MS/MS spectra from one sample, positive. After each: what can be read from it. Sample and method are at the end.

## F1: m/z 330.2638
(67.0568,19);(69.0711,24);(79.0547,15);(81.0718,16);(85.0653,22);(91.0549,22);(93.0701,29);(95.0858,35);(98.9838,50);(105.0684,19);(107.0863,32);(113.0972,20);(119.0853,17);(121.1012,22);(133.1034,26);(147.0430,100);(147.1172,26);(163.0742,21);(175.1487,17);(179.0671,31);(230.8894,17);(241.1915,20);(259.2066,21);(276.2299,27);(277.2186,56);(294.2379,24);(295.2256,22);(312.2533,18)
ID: Ion C18H36NO4+, likely [M+H]+ of C18H35NO4; structure open. Retention time: 4.3 min.

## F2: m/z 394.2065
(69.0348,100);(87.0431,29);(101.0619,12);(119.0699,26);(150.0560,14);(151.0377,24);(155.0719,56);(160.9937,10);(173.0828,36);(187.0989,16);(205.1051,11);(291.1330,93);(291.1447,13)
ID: Composition C17H32NO9+; not identified further. Class: Carboxylic acids and derivatives. (p = 0.97). Retention time: 4.2 min.
Fragment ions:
  87.0431: C4H7O2+
  119.0699: C5H11O3+
  150.0560: C8H8NO2+
  155.0719: C11H9N+•
  160.9937: CH5O9+
  173.0828: C11H11NO+•
  187.0989: C12H13NO+•
  291.1447: C13H23O7+

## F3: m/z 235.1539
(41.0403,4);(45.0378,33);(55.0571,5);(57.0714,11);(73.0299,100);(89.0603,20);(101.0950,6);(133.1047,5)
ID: Ion formula probably C11H23O5+. This ion alone may not settle the call. Much of the strong signal is not assigned to this ion. Retention time: 4.1 min.

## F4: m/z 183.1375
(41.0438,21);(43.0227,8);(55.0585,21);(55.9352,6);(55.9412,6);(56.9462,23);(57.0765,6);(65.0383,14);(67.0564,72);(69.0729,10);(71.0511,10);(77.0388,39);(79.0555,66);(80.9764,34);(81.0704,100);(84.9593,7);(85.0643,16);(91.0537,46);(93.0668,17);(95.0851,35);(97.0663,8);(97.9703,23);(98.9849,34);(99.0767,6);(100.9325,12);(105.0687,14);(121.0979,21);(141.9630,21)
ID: Composition C11H19O2+; not identified further. This ion alone may not settle the call. Retention time: 4.1 min.

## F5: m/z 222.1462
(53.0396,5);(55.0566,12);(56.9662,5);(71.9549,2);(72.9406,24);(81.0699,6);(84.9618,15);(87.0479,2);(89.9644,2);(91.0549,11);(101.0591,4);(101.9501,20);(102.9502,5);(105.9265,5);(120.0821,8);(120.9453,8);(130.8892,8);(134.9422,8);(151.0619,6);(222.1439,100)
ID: By mass alone: 81.0699 C6H9+, 53.0396 C4H5+. No confident formula. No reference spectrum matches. Retention time: 4.1 min.

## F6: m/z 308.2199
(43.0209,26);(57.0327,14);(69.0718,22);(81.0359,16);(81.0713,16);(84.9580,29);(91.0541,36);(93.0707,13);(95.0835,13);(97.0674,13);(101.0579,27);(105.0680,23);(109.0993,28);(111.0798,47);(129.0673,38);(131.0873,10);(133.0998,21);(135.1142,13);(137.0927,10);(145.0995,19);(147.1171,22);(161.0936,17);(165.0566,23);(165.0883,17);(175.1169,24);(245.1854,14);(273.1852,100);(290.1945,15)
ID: Ion formula probably C18H30NO3+. A better scan would help confirm this. Much of the strong signal is not assigned to this ion. Retention time: 3.8 min.

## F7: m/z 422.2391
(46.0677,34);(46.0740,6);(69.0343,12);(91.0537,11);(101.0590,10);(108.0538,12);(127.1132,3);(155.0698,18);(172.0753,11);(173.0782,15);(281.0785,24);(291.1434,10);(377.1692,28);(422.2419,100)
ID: By mass alone: 91.0537 C7H7+, 69.0343 C4H5O+. Possible markers: 91.0537 (benzyl or tropylium). No confident formula. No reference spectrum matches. Retention time: 4.3 min.

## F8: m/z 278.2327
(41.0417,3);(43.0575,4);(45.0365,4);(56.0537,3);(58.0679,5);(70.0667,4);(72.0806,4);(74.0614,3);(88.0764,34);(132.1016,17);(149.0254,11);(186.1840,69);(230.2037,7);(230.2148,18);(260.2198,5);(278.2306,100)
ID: By mass alone: 88.0764 C4H10NO+, 72.0806 C4H10N+. No confident formula. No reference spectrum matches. Retention time: 4.0 min.

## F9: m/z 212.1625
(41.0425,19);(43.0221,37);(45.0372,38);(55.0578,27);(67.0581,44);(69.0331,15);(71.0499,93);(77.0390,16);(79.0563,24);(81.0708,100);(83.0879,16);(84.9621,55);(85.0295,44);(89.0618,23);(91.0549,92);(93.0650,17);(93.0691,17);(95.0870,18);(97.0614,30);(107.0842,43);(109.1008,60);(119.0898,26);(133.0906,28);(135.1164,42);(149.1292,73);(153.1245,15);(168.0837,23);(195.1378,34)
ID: By mass alone: 135.1164 C10H15+, 109.1008 C8H13+. No confident formula. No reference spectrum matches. Retention time: 3.9 min.

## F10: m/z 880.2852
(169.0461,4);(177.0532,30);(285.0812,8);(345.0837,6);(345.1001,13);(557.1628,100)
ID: Tentatively COc1cc(C=CC(=O)OCC2OC(COC(C)=O)(OC3OC(COC(C)=O)C(OC(C)=O)C(O)C3OC(C)=O)C(OC(=O)C=Cc3ccc(O)c(OC)c3)C2O)ccc1O or a related isomer (C40H46O21, [M+NH4]+). Class: Carboxylic acids and derivatives. (p = 0.54). Retention time: 4.3 min.
Fragment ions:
  285.0812: C9H17O10+
  345.0837: C14H17O10+
  345.1001: C21H15NO4+•
  557.1628: C28H29O12+
Candidates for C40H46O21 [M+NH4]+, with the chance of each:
  COc1cc(C=CC(=O)OCC2OC(COC(C)=O)(OC3OC(COC(C)=O)C(OC(C)=O)C(O)C3OC(C)=O)C(OC(=O)C=Cc3ccc(O)c(OC)c3)C2O)ccc1O 54%
  COc1cc(C=CC(=O)OCC2OC(COC(C)=O)(OC3OC(COC(C)=O)C(O)C(OC(C)=O)C3OC(C)=O)C(OC(=O)C=Cc3ccc(O)c(OC)c3)C2O)ccc1O 17%
  COc1cc(C=CC(=O)OCC2OC(COC(C)=O)(OC3OC(COC(C)=O)C(OC(C)=O)C(OC(C)=O)C3O)C(OC(=O)C=Cc3ccc(O)c(OC)c3)C2O)ccc1O 16%
  something else 13%

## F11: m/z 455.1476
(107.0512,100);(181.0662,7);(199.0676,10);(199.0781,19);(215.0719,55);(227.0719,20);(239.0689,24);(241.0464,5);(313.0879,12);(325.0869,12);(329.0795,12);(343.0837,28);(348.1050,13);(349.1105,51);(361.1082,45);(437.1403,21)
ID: Composition C28H23O6+; not identified further. Retention time: 3.9 min.

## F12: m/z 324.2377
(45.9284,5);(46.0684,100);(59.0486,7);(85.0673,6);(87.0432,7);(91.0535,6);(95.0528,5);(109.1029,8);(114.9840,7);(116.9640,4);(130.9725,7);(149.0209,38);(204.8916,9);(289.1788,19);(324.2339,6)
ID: By mass alone: 87.0432 C4H7O2+, 59.0486 C3H7O+. No confident formula. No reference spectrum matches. Retention time: 4.2 min.

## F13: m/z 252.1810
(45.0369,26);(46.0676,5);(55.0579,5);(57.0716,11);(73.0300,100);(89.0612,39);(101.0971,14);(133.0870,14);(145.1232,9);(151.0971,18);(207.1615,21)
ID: Composition C11H26NO5+; not identified further. This ion alone may not settle the call. Much of the strong signal is not assigned to this ion. Retention time: 4.1 min.

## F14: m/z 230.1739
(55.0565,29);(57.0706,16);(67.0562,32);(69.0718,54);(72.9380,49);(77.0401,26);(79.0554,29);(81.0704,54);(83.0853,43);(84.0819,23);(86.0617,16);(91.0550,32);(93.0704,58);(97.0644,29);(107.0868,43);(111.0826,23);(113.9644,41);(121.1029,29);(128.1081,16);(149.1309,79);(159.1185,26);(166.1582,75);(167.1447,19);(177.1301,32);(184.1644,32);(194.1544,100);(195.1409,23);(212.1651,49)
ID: Composition C12H24NO3+; not identified further. A better scan would help confirm this. Retention time: 4.4 min.

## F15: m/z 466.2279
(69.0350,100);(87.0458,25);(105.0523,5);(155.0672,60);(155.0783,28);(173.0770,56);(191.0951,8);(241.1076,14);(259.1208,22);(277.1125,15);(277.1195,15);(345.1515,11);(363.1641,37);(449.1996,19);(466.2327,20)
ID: Composition C20H36NO11+; not identified further. A better scan would help confirm this. Retention time: 4.2 min.

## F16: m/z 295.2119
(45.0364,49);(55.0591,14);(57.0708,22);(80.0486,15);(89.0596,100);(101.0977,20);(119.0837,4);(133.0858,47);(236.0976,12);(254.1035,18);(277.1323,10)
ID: [M+H]+ of C14H30O6; best candidate, uncertain: 2-[2-[2-[2-(2-butoxyethoxy)ethoxy]ethoxy]ethoxy]ethanol, CCCCOCCOCCOCCOCCOCCO. Class: Organooxygen compounds. (p = 0.65). Retention time: 3.9 min.
Fragment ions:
  57.0708: C4H9+
  89.0596: C4H9O2+
  133.0858: C6H13O3+
Candidates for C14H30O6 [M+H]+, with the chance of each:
  2-[2-[2-[2-(2-butoxyethoxy)ethoxy]ethoxy]ethoxy]ethanol, CCCCOCCOCCOCCOCCOCCO 65%
  something else 35%

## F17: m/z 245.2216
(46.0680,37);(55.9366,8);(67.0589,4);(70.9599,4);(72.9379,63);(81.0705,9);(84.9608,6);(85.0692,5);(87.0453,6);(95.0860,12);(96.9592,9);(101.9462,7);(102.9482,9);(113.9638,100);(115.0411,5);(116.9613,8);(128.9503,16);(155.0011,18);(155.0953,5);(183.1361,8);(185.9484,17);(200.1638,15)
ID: Losses from the precursor: C2H7N to 200.1638. No confident formula. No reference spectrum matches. Retention time: 4.1 min.

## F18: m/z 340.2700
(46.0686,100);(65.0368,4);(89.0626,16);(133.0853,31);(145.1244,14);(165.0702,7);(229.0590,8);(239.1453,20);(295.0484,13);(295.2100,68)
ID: Ion formula probably C16H38NO6+. This spectrum alone may not be enough to confirm it. Much of the strong signal is not assigned to this ion. Retention time: 3.8 min.

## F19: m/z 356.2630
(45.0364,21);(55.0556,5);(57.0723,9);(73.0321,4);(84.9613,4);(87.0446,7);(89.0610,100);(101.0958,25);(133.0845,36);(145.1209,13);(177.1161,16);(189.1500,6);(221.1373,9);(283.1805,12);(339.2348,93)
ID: Composition C16H38NO7+; not identified further. A better scan would help confirm this. Retention time: 3.9 min.

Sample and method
Source given for the study: unidentified soil organisms
Instrument: TripleTOF 5600
Study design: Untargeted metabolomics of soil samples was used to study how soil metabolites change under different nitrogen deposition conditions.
Method: positive mode, TripleTOF 5600
Material: soil
Dataset: Nitrogen deposition soil samples
Repository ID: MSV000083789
